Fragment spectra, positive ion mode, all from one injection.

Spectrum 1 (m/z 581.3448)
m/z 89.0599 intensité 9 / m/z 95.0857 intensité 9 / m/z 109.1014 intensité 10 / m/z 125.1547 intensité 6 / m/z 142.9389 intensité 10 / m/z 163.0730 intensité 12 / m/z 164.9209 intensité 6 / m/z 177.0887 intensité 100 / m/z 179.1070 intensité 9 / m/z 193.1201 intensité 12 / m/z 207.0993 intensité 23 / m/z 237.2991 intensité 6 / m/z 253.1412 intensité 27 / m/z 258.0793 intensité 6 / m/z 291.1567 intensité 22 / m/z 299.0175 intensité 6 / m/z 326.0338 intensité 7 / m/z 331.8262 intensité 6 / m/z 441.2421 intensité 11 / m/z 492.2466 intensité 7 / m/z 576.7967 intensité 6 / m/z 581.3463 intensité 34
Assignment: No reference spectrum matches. No confident formula. Low-mass fragments fit 109.1014 C8H13+, 95.0857 C7H11+, 89.0599 C4H9O2+. Elutes at 10.3 min.

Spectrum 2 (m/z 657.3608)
m/z 59.0497 intensité 21 (C3H7O+) / m/z 91.9270 intensité 4 / m/z 105.0803 intensité 4 / m/z 163.0729 intensité 4 (C8H12NaO2+) / m/z 164.8120 intensité 3 / m/z 177.0887 intensité 23 / m/z 207.0993 intensité 18 / m/z 284.9734 intensité 4 / m/z 289.3116 intensité 4 / m/z 353.3419 intensité 4 (C23H45O2+) / m/z 363.1903 intensité 4 (C22H28NaO3+) / m/z 385.2161 intensité 4 / m/z 413.4088 intensité 4 / m/z 447.7478 intensité 3 / m/z 527.3192 intensité 4 / m/z 532.3463 intensité 4 / m/z 544.5914 intensité 4 / m/z 606.1143 intensité 3 / m/z 606.9612 intensité 4 / m/z 638.5270 intensité 4 / m/z 651.1763 intensité 4 / m/z 657.3618 intensité 100 (C35H54NaO10+ precursor)
Assignment: Ion C35H54NaO10+, likely [M+Na]+ of C35H54O10; structure open. Elutes at 10.4 min.

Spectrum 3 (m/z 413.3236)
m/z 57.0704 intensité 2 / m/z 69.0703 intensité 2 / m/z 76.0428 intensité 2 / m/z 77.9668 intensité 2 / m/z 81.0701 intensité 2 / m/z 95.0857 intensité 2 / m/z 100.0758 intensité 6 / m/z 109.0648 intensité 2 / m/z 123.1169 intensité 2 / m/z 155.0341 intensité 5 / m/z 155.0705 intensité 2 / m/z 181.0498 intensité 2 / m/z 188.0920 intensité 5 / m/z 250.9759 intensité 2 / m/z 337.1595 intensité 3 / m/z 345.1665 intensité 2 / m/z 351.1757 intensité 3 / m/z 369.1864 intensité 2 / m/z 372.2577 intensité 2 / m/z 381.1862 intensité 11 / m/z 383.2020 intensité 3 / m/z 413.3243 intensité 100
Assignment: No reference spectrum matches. No confident formula. Low-mass fragments fit 123.1169 C9H15+, 95.0857 C7H11+, 81.0701 C6H9+, 69.0703 C5H9+, 57.0704 C4H9+. Elutes at 10.4 min.

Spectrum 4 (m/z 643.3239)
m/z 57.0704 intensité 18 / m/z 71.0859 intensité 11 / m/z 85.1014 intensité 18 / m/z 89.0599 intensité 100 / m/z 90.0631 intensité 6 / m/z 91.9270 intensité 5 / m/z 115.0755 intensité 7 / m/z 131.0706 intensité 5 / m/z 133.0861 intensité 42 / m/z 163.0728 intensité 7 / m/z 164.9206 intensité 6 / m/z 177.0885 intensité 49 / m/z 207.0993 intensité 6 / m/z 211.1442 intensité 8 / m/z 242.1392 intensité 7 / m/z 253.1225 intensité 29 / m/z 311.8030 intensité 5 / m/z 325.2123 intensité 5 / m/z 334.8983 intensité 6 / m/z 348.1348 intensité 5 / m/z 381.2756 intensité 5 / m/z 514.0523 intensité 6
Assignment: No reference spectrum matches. Candidate ion formulas, none certain: C37H48NaO8+ (score 0.11, explains 77%). Low-mass fragments fit 131.0706 C6H11O3+, 89.0599 C4H9O2+, 85.1014 C6H13+, 71.0859 C5H11+, 57.0704 C4H9+. Often a marker: 89.0599 (polyethylene glycol unit); isomers are possible. Elutes at 10.4 min.

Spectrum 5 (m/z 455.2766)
m/z 71.0495 intensité 1 / m/z 141.1275 intensité 6 (C9H17O+) / m/z 163.0729 intensité 5 (C8H12NaO2+) / m/z 171.0055 intensité 5 / m/z 177.0886 intensité 1 / m/z 181.1201 intensité 16 (C9H18NaO2+) / m/z 189.0160 intensité 5 (C8H6NaO4+) / m/z 315.1564 intensité 26 (C17H24NaO4+) / m/z 329.1360 intensité 8 (C17H22NaO5+) / m/z 329.1724 intensité 2 / m/z 414.2159 intensité 1 / m/z 455.2774 intensité 100 (C26H40NaO5+ precursor)
Assignment: Ion C26H40NaO5+, likely [M+Na]+ of C26H40O5; structure open. Elutes at 10.4 min.

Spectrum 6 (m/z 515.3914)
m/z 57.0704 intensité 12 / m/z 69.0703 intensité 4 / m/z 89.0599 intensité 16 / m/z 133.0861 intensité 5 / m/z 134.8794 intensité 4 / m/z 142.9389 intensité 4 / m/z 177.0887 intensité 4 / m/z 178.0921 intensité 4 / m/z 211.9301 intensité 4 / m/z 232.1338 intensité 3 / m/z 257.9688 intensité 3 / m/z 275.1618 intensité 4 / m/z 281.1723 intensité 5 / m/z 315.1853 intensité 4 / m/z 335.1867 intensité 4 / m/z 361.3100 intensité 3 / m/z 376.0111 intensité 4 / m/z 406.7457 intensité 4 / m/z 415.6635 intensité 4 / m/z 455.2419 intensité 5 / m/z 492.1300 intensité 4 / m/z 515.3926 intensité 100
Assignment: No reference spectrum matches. No confident formula. Low-mass fragments fit 89.0599 C4H9O2+, 69.0703 C5H9+, 57.0704 C4H9+. Often a marker: 89.0599 (polyethylene glycol unit); isomers are possible. Elutes at 10.5 min.

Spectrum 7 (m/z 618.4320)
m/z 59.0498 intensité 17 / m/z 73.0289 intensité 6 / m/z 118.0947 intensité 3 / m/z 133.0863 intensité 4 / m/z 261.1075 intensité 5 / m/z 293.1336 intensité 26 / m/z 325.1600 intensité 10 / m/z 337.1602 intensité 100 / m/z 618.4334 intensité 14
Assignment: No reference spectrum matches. Candidate ion formulas, none certain: C36H60NO7+ (score 0.09, explains 81%). Low-mass fragments fit 73.0289 C3H5O2+, 59.0498 C3H7O+. Elutes at 10.6 min.

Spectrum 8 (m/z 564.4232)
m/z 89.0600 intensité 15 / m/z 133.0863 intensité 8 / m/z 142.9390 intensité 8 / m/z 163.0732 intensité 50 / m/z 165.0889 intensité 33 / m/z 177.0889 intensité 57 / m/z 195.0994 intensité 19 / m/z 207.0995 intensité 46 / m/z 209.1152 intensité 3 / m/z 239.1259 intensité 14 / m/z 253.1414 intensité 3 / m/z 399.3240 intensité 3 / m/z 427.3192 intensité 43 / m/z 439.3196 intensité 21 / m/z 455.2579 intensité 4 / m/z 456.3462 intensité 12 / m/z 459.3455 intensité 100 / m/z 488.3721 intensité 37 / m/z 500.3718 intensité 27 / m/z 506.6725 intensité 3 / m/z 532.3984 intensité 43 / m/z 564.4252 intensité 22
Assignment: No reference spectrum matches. No confident formula. Losses from the precursor: CH4O to 532.3984. Low-mass fragments fit 133.0863 C6H13O3+, 89.0600 C4H9O2+. Often a marker: 89.0600 (polyethylene glycol unit); isomers are possible. Elutes at 10.6 min.

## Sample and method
Organism: Methanobacterium
Acquired on: Q-Exactive
Sample metadata: treatment: unlabelled; method: Q-Exactive, MS2 high resolution
Study: Methanobacter - Natural Product screen
